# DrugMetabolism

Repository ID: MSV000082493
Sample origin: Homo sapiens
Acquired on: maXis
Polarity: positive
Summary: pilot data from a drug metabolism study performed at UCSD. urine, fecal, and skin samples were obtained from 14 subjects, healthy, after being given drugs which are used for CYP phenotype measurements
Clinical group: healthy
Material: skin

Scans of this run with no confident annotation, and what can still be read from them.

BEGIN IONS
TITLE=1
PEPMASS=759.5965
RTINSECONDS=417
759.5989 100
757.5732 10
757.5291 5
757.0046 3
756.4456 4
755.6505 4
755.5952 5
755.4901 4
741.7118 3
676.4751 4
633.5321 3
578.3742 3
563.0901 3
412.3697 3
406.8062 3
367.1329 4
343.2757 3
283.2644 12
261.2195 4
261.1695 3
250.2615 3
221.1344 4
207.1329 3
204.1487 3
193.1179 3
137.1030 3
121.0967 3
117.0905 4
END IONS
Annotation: Tentative composition C41H84NaO10+. This ion alone may not settle the call.

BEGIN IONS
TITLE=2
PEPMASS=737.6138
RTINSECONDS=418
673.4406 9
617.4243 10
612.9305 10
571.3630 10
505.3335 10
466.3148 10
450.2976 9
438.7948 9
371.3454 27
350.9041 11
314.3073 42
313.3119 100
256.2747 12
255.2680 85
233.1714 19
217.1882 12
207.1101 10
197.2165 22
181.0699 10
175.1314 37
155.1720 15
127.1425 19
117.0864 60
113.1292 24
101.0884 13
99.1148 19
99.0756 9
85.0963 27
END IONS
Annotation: Tentative composition C41H85O10+. A better scan would help confirm this.

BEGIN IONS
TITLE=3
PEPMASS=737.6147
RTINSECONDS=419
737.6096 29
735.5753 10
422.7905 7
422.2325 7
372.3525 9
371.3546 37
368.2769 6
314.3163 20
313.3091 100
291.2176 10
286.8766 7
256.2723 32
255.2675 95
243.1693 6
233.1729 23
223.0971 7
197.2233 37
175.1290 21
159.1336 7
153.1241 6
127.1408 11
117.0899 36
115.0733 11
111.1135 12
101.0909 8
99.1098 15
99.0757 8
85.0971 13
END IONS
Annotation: Ion C41H85O10+, likely [M+H]+ of C41H84O10; structure open. Likely class: Organooxygen compounds. Confidence 0.74.
Possible structures for C41H84O10 [M+H]+ (probability): CCCCCCCCCCCCCCOCC(C)OCC(C)OCC(C)OCC(C)OCC(C)OCC(C)OCC(C)OCC(C)OCC(C)O (in silico), p=0.13; other, p=0.87
Annotated peaks: 737.6096 precursor; 313.3091 C20H41O2+; 291.2176 C15H31O5+; 255.2675 C17H35O+; 233.1729 C12H25O4+; 223.0971 C12H15O4+; 117.0899 C6H13O2+; 115.0733 C6H11O2+

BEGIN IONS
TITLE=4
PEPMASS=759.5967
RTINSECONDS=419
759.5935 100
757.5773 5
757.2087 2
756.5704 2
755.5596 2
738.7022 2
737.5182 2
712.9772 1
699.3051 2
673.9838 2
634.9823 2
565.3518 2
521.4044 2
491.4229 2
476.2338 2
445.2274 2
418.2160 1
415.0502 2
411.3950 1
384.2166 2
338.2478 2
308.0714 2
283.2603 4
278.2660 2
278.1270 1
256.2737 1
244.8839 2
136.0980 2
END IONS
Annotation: Tentative composition C41H84NaO10+. This ion alone may not settle the call.

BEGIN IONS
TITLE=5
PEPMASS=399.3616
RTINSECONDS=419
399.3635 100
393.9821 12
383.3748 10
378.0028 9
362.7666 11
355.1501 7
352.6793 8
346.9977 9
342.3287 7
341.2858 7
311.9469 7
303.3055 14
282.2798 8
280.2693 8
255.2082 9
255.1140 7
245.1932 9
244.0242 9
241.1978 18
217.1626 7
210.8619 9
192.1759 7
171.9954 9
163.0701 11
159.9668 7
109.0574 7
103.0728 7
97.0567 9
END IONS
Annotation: Tentative composition C28H47O+. A better scan would help confirm this.

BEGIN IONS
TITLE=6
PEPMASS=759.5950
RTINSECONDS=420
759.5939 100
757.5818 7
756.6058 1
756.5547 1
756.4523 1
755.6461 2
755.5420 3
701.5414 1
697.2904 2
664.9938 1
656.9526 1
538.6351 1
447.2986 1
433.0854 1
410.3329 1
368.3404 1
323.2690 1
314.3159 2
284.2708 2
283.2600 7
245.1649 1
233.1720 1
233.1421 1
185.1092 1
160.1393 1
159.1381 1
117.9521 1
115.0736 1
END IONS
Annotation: Tentative composition C41H84NaO10+. This ion alone may not settle the call.

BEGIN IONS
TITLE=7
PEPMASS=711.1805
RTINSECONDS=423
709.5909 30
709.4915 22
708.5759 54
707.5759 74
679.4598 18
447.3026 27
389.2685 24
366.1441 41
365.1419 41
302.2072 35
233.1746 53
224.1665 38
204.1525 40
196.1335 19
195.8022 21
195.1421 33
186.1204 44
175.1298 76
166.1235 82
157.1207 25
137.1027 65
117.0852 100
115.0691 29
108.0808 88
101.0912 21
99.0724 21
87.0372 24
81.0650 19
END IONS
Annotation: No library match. Formula: undetermined. Low-mass fragments fit 166.1235 C10H16NO+, 108.0808 C7H10N+.

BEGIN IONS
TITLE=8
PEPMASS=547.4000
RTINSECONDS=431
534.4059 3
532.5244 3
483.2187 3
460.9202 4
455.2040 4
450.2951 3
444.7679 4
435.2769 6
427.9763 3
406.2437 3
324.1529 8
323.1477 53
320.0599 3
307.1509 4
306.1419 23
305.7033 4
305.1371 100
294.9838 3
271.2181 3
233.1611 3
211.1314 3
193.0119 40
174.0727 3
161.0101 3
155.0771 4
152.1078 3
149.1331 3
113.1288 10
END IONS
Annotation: Ion C33H55O6+, likely [M+H]+ of C33H54O6; structure open. Likely class: Benzene and substituted derivatives. Confidence 0.94.
Possible structures for C33H54O6 [M+H]+ (probability): Tris(2-ethylhexyl)trimellitate, CCCCC(CC)COC(=O)c1ccc(C(=O)OCC(CC)CCCC)c(C(=O)OCC(CC)CCCC)c1, p=0.30; trioctyl benzene-1,2,4-tricarboxylate, CCCCCCCCOC(=O)c1ccc(C(=O)OCCCCCCCC)c(C(=O)OCCCCCCCC)c1, p=0.14; tris(6-methylheptyl) benzene-1,2,4-tricarboxylate, CC(C)CCCCCOC(=O)c1ccc(C(=O)OCCCCCC(C)C)c(C(=O)OCCCCCC(C)C)c1, p=0.09; trioctan-2-yl benzene-1,2,4-tricarboxylate, CCCCCCC(C)OC(=O)c1ccc(C(=O)OC(C)CCCCCC)c(C(=O)OC(C)CCCCCC)c1, p=0.04; other, p=0.43
Annotated peaks: 323.1477 C17H23O6+; 305.1371 C17H21O5+; 193.0119 C9H5O5+

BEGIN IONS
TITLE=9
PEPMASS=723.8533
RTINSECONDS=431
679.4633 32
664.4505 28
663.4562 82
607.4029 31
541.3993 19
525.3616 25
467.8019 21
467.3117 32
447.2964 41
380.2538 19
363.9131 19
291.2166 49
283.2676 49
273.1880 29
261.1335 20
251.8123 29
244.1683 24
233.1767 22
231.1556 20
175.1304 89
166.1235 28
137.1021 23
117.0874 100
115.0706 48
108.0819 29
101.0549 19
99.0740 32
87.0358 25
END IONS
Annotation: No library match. Formula: undetermined. Low-mass fragments fit 166.1235 C10H16NO+, 108.0819 C7H10N+.

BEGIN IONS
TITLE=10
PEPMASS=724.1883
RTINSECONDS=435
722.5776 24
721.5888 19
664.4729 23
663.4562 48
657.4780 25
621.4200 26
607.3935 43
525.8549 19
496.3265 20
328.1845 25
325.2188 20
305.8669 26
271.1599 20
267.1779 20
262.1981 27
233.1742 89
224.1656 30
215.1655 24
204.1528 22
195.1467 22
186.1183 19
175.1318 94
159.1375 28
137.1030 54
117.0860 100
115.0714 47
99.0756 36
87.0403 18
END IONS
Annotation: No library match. Formula: undetermined.

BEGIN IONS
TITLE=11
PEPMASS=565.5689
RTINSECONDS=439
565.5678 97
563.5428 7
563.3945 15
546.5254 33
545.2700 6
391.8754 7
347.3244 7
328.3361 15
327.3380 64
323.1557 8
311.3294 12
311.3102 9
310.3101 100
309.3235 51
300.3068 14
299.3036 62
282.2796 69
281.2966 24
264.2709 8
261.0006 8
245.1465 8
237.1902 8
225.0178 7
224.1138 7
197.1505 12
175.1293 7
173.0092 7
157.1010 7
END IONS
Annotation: Tentatively N-[2-(hexadecanoylamino)ethyl]octadecanamide, CCCCCCCCCCCCCCCCCC(=O)NCCNC(=O)CCCCCCCCCCCCCCC or a related isomer (C36H72N2O2, [M+H]+). A better scan would help confirm this. Confidence 0.69.
Possible structures for C36H72N2O2 [M+H]+ (probability): N-[2-(hexadecanoylamino)ethyl]octadecanamide, CCCCCCCCCCCCCCCCCC(=O)NCCNC(=O)CCCCCCCCCCCCCCC, p=0.69; other, p=0.31
Annotated peaks: 565.5678 precursor; 327.3380 C20H43N2O+; 310.3101 C20H40NO+; 309.3235 C20H41N2+; 299.3036 C18H39N2O+; 282.2796 C18H36NO+; 281.2966 C18H37N2+; 157.1010 C12H13+

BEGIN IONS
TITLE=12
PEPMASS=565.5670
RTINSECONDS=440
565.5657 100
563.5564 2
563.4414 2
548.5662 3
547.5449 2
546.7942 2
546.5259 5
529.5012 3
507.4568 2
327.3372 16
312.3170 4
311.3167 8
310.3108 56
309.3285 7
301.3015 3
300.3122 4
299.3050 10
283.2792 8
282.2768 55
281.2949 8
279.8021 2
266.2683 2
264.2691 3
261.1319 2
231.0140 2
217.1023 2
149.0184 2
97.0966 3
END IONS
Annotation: Likely N-[2-(hexadecanoylamino)ethyl]octadecanamide, CCCCCCCCCCCCCCCCCC(=O)NCCNC(=O)CCCCCCCCCCCCCCC or a close isomer (C36H72N2O2, [M+H]+). Confidence 0.71.
Possible structures for C36H72N2O2 [M+H]+ (probability): N-[2-(hexadecanoylamino)ethyl]octadecanamide, CCCCCCCCCCCCCCCCCC(=O)NCCNC(=O)CCCCCCCCCCCCCCC, p=0.71; other, p=0.29
Annotated peaks: 565.5657 precursor; 327.3372 C20H43N2O+; 310.3108 C20H40NO+; 299.3050 C18H39N2O+; 282.2768 C18H36NO+; 281.2949 C18H37N2+; 264.2691 C18H34N+

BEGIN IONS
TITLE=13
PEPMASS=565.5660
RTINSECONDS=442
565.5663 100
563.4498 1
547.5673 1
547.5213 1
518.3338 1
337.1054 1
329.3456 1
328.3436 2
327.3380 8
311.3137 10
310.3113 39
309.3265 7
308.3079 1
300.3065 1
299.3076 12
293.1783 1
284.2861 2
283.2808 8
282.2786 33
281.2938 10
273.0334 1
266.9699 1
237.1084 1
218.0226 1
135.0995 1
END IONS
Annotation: Likely N-[2-(hexadecanoylamino)ethyl]octadecanamide, CCCCCCCCCCCCCCCCCC(=O)NCCNC(=O)CCCCCCCCCCCCCCC or a close isomer (C36H72N2O2, [M+H]+). Confidence 0.72.
Possible structures for C36H72N2O2 [M+H]+ (probability): N-[2-(hexadecanoylamino)ethyl]octadecanamide, CCCCCCCCCCCCCCCCCC(=O)NCCNC(=O)CCCCCCCCCCCCCCC, p=0.72; other, p=0.28
Annotated peaks: 565.5663 precursor; 327.3380 C20H43N2O+; 310.3113 C20H40NO+; 309.3265 C20H41N2+; 282.2786 C18H36NO+; 281.2938 C18H37N2+

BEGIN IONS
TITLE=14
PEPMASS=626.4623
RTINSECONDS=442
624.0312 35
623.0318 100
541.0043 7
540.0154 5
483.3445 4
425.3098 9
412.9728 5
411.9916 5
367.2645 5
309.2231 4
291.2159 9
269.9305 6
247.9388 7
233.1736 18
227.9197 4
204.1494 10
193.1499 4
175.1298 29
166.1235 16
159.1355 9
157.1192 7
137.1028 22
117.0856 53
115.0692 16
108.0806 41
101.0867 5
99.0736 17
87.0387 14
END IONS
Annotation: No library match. Formula: undetermined. Low-mass fragments fit 166.1235 C10H16NO+, 108.0806 C7H10N+.

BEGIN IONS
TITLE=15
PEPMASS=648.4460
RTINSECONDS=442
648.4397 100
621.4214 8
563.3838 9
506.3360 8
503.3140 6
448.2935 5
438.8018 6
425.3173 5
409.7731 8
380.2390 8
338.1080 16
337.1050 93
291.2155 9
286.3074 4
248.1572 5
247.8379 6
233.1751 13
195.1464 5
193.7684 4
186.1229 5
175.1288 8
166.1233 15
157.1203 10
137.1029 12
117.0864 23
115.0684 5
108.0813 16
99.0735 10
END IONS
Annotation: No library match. Formula: undetermined. Low-mass fragments fit 166.1233 C10H16NO+, 108.0813 C7H10N+.

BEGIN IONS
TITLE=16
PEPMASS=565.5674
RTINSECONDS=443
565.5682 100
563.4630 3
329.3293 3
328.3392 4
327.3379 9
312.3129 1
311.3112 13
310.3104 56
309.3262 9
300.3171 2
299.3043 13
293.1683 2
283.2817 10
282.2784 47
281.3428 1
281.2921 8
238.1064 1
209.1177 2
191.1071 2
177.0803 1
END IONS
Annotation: Likely N-[2-(hexadecanoylamino)ethyl]octadecanamide, CCCCCCCCCCCCCCCCCC(=O)NCCNC(=O)CCCCCCCCCCCCCCC or a close isomer (C36H72N2O2, [M+H]+). Confidence 0.72.
Possible structures for C36H72N2O2 [M+H]+ (probability): N-[2-(hexadecanoylamino)ethyl]octadecanamide, CCCCCCCCCCCCCCCCCC(=O)NCCNC(=O)CCCCCCCCCCCCCCC, p=0.72; other, p=0.28
Annotated peaks: 565.5682 precursor; 327.3379 C20H43N2O+; 310.3104 C20H40NO+; 309.3262 C20H41N2+; 299.3043 C18H39N2O+; 282.2784 C18H36NO+; 281.2921 C18H37N2+

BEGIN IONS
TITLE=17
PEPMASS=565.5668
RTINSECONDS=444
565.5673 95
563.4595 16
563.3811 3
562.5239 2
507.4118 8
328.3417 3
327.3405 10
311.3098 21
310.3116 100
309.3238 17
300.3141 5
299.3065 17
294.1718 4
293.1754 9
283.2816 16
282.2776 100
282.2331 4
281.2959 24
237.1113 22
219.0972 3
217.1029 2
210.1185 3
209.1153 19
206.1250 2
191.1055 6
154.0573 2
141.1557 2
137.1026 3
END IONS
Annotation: Likely N-[2-(hexadecanoylamino)ethyl]octadecanamide, CCCCCCCCCCCCCCCCCC(=O)NCCNC(=O)CCCCCCCCCCCCCCC or a close isomer (C36H72N2O2, [M+H]+). Likely class: Fatty Acyls. Confidence 0.78.
Possible structures for C36H72N2O2 [M+H]+ (probability): N-[2-(hexadecanoylamino)ethyl]octadecanamide, CCCCCCCCCCCCCCCCCC(=O)NCCNC(=O)CCCCCCCCCCCCCCC, p=0.78; other, p=0.22
Annotated peaks: 565.5673 precursor; 310.3116 C20H40NO+; 309.3238 C20H41N2+; 299.3065 C18H39N2O+; 282.2776 C18H36NO+; 281.2959 C18H37N2+

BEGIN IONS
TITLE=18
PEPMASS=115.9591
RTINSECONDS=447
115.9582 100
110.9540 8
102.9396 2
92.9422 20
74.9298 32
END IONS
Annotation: Reads as inorganic or metal-containing ion. Confidence 0.80.

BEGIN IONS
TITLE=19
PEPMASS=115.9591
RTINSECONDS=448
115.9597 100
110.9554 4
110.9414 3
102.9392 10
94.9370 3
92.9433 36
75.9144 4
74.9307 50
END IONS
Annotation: Reads as inorganic or metal-containing ion. Confidence 0.80.
